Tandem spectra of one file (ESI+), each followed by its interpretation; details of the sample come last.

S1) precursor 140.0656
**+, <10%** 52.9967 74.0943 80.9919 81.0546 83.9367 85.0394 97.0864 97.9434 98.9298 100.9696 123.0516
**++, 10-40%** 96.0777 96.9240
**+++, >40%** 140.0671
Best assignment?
Mass differences fit C3H9N to 80.9919. tR 0.1 min.

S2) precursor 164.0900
**+, <10%** 52.0186 [C3H2N+] 68.0397 71.0612 77.0401 79.0291 80.0392 81.0291 84.0510 96.0528 149.0685 164.0927 [C6H14NO4+ (precursor)]
**++, 10-40%** 60.9901 65.0115 65.0404 66.0216 69.0314 69.0466 92.0206 95.0446 95.0595 106.0404 107.0365 108.0411 108.0541 119.0330 [C4H7O4+] 148.0627
**+++, >40%** 67.0303 93.0326 [C6H5O+] 94.0395 120.0428 121.0531 122.0585
Annotation?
Tentative composition C6H14NO4+. Possibly formed in the source. tR 0.5 min.

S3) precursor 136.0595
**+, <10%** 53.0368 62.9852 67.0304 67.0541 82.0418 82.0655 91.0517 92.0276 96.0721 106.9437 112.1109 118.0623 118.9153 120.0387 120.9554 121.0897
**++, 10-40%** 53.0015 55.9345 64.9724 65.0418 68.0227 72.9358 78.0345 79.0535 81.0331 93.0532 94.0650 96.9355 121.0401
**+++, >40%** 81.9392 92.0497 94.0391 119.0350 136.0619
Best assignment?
Fragments with one fitting formula: 68.0227 C2H2N3+, 67.0541 C5H7+, 67.0304 C3H3N2+. tR 0.4 min.

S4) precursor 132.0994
**+, <10%** 51.0219 [C4H3+] 58.0638 [C3H8N+] 60.0795 62.9270 70.0603 73.0275 [C3H5O2+] 74.0333 88.0755 [C4H10NO+] 90.0871 90.9055 94.0364 103.9552 104.9500 106.9485 107.0486 107.9997
**++, 10-40%** 59.0733
**+++, >40%** 132.1017 [C6H14NO2+ (precursor)]
Annotation?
Ion C6H14NO2+, likely [M+H]+ of C6H13NO2; structure open. tR 0.4 min.

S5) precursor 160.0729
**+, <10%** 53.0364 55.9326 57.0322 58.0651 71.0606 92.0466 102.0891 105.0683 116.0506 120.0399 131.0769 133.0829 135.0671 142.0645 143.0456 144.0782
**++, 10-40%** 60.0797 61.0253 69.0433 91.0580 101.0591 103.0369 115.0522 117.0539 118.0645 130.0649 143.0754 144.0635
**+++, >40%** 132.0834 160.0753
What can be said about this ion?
Mass differences fit CH3NO to 115.0522. Fragments with one fitting formula: 117.0539 C5H9O3+, 71.0606 C3H7N2+, 58.0651 C3H8N+, 57.0322 C3H5O+. tR 0.6 min.

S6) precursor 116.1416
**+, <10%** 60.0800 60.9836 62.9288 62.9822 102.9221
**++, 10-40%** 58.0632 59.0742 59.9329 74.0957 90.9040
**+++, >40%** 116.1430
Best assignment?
Mass differences fit C3H6 to 74.0957, C4H8 to 60.0800. Fragments with one fitting formula: 74.0957 C4H12N+, 60.0800 C3H10N+. tR 0.4 min.

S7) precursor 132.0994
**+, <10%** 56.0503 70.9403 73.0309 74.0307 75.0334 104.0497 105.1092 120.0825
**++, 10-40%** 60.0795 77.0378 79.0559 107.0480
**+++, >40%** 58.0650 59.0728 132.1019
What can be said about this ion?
Fragments with one fitting formula: 60.0795 C3H10N+, 58.0650 C3H8N+. tR 0.8 min.

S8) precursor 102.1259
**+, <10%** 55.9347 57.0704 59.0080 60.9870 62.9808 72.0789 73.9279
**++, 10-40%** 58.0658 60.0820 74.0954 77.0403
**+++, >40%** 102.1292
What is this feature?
Mass differences fit C2H4 to 74.0954. Fragments with one fitting formula: 74.0954 C4H12N+. tR 0.4 min.

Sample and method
Organism: Antarctic bacteria
Instrument: Agilent QTOF
Study design: Antarctic bacterial strains were grown in several culture media and exposed to elicitors (sodium nitroprusside, lipopolysaccharide, coculture) to activate silent secondary metabolite production. Ethyl acetate extracts were profiled by LC-QTOF-MS/MS and molecular networking, with uninoculated media as controls.
Medium: SCA
Treatment: untreated control
Title: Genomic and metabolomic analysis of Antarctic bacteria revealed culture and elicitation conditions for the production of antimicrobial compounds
